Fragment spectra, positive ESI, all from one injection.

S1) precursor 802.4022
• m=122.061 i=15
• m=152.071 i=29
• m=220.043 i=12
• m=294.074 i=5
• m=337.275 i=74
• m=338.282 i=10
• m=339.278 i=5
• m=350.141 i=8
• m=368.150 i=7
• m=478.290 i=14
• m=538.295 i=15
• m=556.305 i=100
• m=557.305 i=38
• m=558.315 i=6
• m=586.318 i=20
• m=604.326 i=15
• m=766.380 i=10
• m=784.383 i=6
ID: Neutral losses: 2 H2O to 766.380. Fragments with one fitting formula: 152.071 C8H10NO2+. tR 6.0 min.

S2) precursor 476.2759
• m=120.967 i=8
• m=195.002 i=13 (C3H9NaO6P+)
• m=203.057 i=4
• m=313.274 i=49 (C19H37O3+)
• m=314.277 i=8
• m=353.266 i=5 (C19H38NaO4+)
• m=415.220 i=8
• m=416.225 i=5
• m=433.234 i=100 (C19H39NaO7P+ (loss of C2H5N))
• m=434.237 i=34
• m=476.277 i=6 (precursor)
ID: A weak lead: LPE 16:0, C21H44NO7P, [M+Na]+. tR 6.5 min.

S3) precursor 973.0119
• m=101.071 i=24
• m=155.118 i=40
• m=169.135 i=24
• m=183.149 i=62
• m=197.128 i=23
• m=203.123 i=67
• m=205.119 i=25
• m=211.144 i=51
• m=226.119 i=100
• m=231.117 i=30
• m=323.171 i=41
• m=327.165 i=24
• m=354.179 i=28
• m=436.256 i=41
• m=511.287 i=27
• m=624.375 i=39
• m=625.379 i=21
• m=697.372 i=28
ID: Fragments with one fitting formula: 101.071 C4H9N2O+. tR 5.3 min.

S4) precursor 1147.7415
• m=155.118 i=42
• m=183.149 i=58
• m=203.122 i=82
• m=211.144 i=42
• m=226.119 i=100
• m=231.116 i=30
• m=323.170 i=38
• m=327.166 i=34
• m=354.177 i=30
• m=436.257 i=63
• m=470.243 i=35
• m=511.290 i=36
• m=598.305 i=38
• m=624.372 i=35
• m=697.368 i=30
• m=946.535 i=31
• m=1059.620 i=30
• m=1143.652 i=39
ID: Fragments with one fitting formula: 155.118 C8H15N2O+. tR 5.2 min.

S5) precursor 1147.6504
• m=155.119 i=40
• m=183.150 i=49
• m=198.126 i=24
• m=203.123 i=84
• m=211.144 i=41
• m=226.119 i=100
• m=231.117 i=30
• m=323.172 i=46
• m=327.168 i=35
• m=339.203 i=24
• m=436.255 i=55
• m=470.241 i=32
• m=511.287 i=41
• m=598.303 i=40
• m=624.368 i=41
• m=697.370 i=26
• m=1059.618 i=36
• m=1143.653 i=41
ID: Fragments with one fitting formula: 155.119 C8H15N2O+. tR 5.2 min.

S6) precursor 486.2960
• m=120.966 i=4
• m=145.997 i=5
• m=176.993 i=27 (C3H7NaO5P+)
• m=363.290 i=6
• m=364.294 i=5
• m=425.240 i=11
• m=443.254 i=100 (C21H41NaO6P+ (loss of C2H5N))
• m=444.255 i=24
• m=445.262 i=7
• m=486.290 i=11 (precursor)
ID: Probably LPE O-18:2, C23H46NO6P, as [M+Na]+. tR 6.8 min.

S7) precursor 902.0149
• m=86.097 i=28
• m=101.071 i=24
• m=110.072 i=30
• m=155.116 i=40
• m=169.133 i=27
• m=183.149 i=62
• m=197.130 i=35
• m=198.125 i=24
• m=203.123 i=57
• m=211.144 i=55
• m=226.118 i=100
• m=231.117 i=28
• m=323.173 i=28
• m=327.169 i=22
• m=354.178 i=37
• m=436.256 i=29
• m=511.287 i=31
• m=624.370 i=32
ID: Fragments with one fitting formula: 169.133 C9H17N2O+, 101.071 C4H9N2O+, 86.097 C5H12N+. tR 5.3 min.

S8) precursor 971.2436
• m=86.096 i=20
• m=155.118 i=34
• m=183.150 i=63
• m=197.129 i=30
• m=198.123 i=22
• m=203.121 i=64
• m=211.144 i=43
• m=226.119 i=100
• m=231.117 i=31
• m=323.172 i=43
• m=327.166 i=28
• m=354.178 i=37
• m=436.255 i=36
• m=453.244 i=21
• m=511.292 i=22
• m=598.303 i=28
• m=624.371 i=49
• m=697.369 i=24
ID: Fragments with one fitting formula: 155.118 C8H15N2O+, 86.096 C5H12N+. tR 5.2 min.

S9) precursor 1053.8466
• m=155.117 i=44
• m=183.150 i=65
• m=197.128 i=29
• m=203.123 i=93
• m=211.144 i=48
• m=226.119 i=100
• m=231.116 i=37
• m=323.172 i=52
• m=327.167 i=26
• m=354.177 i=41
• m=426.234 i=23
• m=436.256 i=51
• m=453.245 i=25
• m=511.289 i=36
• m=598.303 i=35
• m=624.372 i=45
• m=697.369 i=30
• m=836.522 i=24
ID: Unknown. tR 5.3 min.

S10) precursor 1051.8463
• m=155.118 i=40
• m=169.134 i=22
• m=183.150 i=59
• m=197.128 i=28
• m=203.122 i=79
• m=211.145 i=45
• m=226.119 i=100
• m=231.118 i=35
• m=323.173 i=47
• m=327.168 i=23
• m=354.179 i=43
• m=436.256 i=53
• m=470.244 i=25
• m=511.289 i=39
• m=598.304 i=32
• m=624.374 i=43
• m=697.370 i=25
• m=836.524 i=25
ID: Fragments with one fitting formula: 169.134 C9H17N2O+, 155.118 C8H15N2O+. tR 5.2 min.

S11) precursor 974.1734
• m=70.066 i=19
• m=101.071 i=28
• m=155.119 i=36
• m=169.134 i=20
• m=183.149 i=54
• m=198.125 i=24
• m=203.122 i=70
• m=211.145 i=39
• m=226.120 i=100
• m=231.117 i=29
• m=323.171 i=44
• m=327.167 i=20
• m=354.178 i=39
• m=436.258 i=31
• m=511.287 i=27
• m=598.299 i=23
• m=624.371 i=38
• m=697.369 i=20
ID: Fragments with one fitting formula: 169.134 C9H17N2O+, 101.071 C4H9N2O+. tR 5.2 min.

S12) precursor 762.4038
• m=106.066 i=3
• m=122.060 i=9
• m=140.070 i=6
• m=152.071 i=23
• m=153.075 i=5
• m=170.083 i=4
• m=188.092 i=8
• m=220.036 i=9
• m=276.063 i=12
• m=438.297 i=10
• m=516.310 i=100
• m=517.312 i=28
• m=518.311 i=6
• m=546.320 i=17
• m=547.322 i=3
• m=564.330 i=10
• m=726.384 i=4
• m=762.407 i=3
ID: Neutral losses: C12H20O10 to 438.297. Fragments with one fitting formula: 152.071 C8H10NO2+, 122.060 C7H8NO+. tR 6.3 min.

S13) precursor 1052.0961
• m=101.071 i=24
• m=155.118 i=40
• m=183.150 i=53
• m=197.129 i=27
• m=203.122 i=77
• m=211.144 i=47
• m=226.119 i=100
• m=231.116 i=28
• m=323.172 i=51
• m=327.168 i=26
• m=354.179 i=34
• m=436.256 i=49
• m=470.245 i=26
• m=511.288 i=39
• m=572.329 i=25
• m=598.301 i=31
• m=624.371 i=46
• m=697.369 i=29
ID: Fragments with one fitting formula: 155.118 C8H15N2O+, 101.071 C4H9N2O+. tR 5.2 min.

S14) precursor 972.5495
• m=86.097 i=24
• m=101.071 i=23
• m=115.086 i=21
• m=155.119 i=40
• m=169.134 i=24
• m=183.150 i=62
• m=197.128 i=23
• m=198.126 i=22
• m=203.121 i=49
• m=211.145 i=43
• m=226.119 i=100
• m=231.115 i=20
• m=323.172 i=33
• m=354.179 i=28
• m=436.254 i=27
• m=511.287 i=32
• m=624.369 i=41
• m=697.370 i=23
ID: Fragments with one fitting formula: 169.134 C9H17N2O+, 155.119 C8H15N2O+, 115.086 C5H11N2O+, 101.071 C4H9N2O+, 86.097 C5H12N+. tR 5.3 min.

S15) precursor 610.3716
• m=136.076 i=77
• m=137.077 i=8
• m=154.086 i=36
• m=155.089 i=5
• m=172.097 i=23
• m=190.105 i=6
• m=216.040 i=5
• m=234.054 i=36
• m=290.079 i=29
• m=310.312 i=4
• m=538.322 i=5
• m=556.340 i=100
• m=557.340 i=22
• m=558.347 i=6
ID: Neutral losses: 3 H2O to 556.340. Fragments with one fitting formula: 172.097 C8H14NO3+, 136.076 C8H10NO+. tR 6.8 min.

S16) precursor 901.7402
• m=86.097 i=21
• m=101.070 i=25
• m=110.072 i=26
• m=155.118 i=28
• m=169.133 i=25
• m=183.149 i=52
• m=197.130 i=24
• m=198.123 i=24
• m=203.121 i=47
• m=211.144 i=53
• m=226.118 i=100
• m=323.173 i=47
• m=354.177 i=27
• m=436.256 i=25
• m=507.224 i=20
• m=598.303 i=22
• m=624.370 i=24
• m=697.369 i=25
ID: Fragments with one fitting formula: 155.118 C8H15N2O+, 110.072 C5H8N3+, 86.097 C5H12N+. tR 5.2 min.

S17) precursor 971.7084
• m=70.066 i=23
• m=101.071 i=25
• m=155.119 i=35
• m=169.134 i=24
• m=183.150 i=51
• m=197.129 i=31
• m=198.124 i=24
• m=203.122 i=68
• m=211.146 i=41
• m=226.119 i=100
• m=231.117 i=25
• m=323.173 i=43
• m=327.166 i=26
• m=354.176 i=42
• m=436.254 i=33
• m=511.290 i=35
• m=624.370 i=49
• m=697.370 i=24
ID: Fragments with one fitting formula: 169.134 C9H17N2O+, 101.071 C4H9N2O+. tR 5.3 min.

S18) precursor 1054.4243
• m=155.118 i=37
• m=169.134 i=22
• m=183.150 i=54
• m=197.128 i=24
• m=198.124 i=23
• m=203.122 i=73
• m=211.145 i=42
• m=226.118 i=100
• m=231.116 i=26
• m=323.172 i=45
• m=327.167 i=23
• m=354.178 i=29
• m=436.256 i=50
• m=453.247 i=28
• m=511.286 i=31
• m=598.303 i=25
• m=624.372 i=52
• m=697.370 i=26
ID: Fragments with one fitting formula: 169.134 C9H17N2O+, 155.118 C8H15N2O+. tR 5.2 min.

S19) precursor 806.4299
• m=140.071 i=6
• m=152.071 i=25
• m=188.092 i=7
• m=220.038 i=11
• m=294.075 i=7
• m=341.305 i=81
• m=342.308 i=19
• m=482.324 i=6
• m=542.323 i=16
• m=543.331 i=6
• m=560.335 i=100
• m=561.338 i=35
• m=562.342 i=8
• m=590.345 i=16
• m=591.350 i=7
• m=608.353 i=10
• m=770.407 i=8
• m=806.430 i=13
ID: Fragments with one fitting formula: 152.071 C8H10NO2+, 140.071 C7H10NO2+. tR 6.7 min.

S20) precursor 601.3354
• m=85.099 i=3
• m=98.984 i=5 (H4O4P+)
• m=111.118 i=2
• m=136.076 i=2
• m=155.011 i=17 (C3H8O5P+)
• m=173.023 i=2
• m=261.040 i=4 (C13H9O6+)
• m=317.065 i=3
• m=335.077 i=4
• m=341.234 i=2
• m=341.305 i=100 (C21H41O3+)
• m=342.309 i=30
• m=343.295 i=2
• m=544.338 i=3
ID: Probably LPI 18:0, C27H53O12P, as [M+H]+. tR 6.9 min.

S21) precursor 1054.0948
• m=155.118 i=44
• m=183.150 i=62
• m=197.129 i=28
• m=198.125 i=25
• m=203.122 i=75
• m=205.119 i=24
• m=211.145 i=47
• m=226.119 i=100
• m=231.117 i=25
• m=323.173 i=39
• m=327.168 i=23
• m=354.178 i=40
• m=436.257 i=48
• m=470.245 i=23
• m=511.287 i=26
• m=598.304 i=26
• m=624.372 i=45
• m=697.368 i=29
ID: Fragments with one fitting formula: 155.118 C8H15N2O+. tR 5.3 min.

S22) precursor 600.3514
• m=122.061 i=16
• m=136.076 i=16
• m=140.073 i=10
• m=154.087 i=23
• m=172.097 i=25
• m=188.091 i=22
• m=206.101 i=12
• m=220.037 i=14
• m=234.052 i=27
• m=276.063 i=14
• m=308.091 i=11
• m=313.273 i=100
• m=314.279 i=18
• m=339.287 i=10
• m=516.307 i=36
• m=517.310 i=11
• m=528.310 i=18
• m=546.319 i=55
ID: Neutral losses: 3 H2O to 546.319. Fragments with one fitting formula: 172.097 C8H14NO3+, 136.076 C8H10NO+, 122.061 C7H8NO+. tR 6.5 min.

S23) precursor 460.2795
• m=176.993 i=35 (C3H7NaO5P+)
• m=195.004 i=6
• m=337.274 i=7
• m=399.228 i=7 (C19H37NaO5P+ (loss of C2H7NO))
• m=417.238 i=100 (C19H39NaO6P+ (loss of C2H5N))
• m=418.238 i=19
• m=419.250 i=4
• m=460.281 i=11 (precursor)
ID: A weak lead: LPE O-16:1, C21H44NO6P, [M+Na]+. tR 6.6 min.

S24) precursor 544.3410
• m=86.096 i=6 (C5H12N+)
• m=104.108 i=28 (C5H14NO+)
• m=125.001 i=8 (C2H6O4P+)
• m=146.982 i=7
• m=183.997 i=3
• m=184.074 i=100 (C5H15NO4P+)
• m=185.078 i=6
• m=258.107 i=4
• m=337.269 i=6
• m=365.104 i=3
• m=483.250 i=43
• m=484.254 i=13
• m=526.334 i=4
• m=542.325 i=8
• m=544.340 i=20 (precursor)
ID: Probably LPC 20:4, C28H50NO7P, as [M+H]+. tR 6.3 min.

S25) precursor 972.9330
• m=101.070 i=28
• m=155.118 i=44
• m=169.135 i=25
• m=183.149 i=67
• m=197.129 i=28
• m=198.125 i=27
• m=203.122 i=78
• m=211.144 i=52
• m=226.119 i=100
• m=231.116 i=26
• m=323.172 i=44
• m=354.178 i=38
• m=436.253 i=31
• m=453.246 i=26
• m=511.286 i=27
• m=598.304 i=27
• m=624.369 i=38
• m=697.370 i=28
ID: Fragments with one fitting formula: 155.118 C8H15N2O+. tR 5.3 min.

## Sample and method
Organism: Homo sapiens
Acquired on: maXis
Study design: Human breast milk from mothers of late preterm infants was profiled by untargeted metabolomics.
Preparation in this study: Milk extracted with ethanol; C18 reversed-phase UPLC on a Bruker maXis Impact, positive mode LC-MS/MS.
Sample: clinical group: healthy; method: C18 RP-UPLC, positive mode, Bruker maXis Impact; material: breast milk; extract: ethanol
